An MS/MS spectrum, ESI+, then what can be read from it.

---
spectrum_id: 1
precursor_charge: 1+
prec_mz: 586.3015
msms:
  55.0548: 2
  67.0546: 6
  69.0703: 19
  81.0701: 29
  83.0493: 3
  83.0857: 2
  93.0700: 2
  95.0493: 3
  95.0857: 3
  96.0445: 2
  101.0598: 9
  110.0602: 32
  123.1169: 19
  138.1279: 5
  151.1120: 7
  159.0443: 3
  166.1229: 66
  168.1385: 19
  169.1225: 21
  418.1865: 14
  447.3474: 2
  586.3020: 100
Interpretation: Small ions: 166.1229 C10H16NO+, 110.0602 C6H8NO+, 81.0701 C6H9+. Formula candidates: C32H44NO9+ (score 0.66, explains 98%). Retention 4.4 min.

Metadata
Source: Methylobacter tundripaludum
Acquired on: Q-Exactive
Preparation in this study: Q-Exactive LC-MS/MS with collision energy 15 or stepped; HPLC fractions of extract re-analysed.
Project: Methylobacter Natural Product Discovery
Accession: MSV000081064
